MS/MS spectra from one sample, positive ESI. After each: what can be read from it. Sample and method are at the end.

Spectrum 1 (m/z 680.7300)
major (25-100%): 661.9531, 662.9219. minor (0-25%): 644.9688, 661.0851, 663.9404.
Reads as inorganic or metal-containing ion. This scan alone may not settle the call. (p = 0.75). It comes off at 3982 s.

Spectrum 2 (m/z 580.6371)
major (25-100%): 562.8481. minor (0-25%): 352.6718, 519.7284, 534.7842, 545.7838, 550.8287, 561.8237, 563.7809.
Composition C39H82NO+; not identified further. This scan alone may not settle the call. It comes off at 4007 s.

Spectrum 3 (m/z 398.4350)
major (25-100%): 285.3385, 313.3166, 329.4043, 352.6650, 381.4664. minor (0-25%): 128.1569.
Tentative composition C26H56NO+. Some main peaks are unassigned, so the spectrum may be mixed. It comes off at 3991 s.

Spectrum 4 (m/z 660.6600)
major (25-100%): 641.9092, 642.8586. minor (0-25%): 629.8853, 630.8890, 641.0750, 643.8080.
Reads as inorganic or metal-containing ion. This scan alone may not settle the call. (p = 0.78). It comes off at 3955 s.

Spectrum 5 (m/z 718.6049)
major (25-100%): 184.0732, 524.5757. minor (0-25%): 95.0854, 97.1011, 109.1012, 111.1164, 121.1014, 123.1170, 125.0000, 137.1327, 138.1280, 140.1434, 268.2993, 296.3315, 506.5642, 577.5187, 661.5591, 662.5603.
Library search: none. No formula scored well. By mass alone: 140.1434 C9H18N+, 123.1170 C9H15+, 109.1012 C8H13+, 95.0854 C7H11+. It comes off at 3955 s.

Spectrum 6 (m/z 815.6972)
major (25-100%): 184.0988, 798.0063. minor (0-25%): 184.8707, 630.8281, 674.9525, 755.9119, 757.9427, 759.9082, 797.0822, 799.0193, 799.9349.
Tentative composition C47H96N2O6P+. (p = 0.79). It comes off at 3998 s.
Peaks:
  184.0988: C12H12N2+•

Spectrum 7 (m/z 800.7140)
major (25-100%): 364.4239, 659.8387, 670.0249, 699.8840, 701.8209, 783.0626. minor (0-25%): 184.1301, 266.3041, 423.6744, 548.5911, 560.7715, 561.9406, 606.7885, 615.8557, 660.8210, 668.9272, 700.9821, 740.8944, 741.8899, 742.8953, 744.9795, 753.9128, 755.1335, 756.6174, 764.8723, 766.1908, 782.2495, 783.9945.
Tentative composition C51H94NO5+. This scan alone may not settle the call. Some main peaks are unassigned, so the spectrum may be mixed. It comes off at 3974 s.

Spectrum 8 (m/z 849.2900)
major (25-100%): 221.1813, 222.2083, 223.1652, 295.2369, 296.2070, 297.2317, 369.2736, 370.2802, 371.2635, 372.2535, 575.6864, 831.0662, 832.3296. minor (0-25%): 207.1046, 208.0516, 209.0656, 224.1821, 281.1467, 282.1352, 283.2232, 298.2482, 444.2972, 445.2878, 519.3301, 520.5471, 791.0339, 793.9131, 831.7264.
Reads as siloxane background ion. This scan alone may not settle the call. (p = 0.93). It comes off at 4004 s.

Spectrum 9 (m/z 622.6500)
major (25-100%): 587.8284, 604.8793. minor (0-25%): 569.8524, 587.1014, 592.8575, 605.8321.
Composition C41H84NO2+; not identified further. This scan alone may not settle the call. It comes off at 4012 s.

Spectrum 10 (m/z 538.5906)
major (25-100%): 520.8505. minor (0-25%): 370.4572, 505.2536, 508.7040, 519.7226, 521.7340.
Tentative composition C36H76NO+. This scan alone may not settle the call. It comes off at 3997 s.

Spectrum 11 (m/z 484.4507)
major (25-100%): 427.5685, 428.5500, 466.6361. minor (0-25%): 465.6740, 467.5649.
Tentative composition C33H58NO+. This scan alone may not settle the call. It comes off at 3992 s.

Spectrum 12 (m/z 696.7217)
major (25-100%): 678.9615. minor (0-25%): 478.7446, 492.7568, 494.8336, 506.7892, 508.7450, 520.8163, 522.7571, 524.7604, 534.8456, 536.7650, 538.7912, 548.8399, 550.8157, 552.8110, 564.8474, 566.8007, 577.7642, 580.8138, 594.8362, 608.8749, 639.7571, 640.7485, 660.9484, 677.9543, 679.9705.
Reads as inorganic or metal-containing ion. This scan alone may not settle the call. (p = 0.78). It comes off at 3973 s.

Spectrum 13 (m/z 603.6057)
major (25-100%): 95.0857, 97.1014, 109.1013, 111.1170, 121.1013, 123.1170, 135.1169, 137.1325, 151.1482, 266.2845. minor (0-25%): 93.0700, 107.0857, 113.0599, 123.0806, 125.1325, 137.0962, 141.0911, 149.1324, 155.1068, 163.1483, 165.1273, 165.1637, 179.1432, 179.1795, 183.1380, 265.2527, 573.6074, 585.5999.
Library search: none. Ranked ion formulas (unconfirmed): C41H79O2+ (score 0.64, explains 91%). Assuming C41H79O2+: main product ions: 585.5999 C41H77O+, 265.2527 C18H33O+, 183.1380 C11H19O2+, 179.1795 C13H23+, 179.1432 C12H19O+, 165.1637 C12H21+, 165.1273 C11H17O+, 163.1483 C12H19+, 155.1068 C9H15O2+, 151.1482 C11H19+, 149.1324 C11H17+, 141.0911 C8H13O2+, 137.1325 C10H17+, 137.0962 C9H13O+, 135.1169 C10H15+, 125.1325 C9H17+, 123.1170 C9H15+, 123.0806 C8H11O+, 121.1013 C9H13+, 113.0599 C6H9O2+, 111.1170 C8H15+, 109.1013 C8H13+, 107.0857 C8H11+, 97.1014 C7H13+, 95.0857 C7H11+, 93.0700 C7H9+. It comes off at 3952 s.

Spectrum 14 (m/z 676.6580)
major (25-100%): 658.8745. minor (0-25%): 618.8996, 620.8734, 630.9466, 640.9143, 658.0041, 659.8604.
Reads as inorganic or metal-containing ion. (p = 0.80). It comes off at 3970 s.

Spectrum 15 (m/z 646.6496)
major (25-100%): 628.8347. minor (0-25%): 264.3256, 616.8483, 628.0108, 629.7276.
Tentative composition C43H84NO2+. This scan alone may not settle the call. Some main peaks are unassigned, so the spectrum may be mixed. It comes off at 4001 s.

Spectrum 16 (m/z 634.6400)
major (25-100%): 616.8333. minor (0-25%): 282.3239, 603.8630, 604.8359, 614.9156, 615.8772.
Tentative composition C42H82NO2+. The selected precursor is its M+2 isotope peak. It comes off at 3963 s.

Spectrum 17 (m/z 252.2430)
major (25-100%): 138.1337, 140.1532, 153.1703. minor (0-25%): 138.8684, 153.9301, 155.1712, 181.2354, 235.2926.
Composition C15H30N3+; not identified further. This scan alone may not settle the call. Some main peaks are unassigned, so the spectrum may be mixed. It comes off at 3999 s.

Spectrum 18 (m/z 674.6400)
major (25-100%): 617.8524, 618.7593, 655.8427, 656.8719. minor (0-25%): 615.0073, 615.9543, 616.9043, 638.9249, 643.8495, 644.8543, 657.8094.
Composition C42H85NNaO3+; not identified further. Another ion of the same compound would help confirm this. It comes off at 3998 s.

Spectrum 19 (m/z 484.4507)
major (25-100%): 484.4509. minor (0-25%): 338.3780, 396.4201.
Tentative composition C33H58NO+. This scan alone may not settle the call. (p = 0.80). It comes off at 3992 s.
Peaks:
  338.3780: C23H48N+
  396.4201: C26H54NO+ (C7H4 lost)
  484.4509: C33H58NO+ (precursor)

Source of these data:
Source: Homo sapiens
MS platform: LTQ Orbitrap Velos
Treatment: icMERS-CoV infection
Method: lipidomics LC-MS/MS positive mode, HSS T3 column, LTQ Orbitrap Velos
Time: 48 h
Material: primary human airway epithelial cells
Study: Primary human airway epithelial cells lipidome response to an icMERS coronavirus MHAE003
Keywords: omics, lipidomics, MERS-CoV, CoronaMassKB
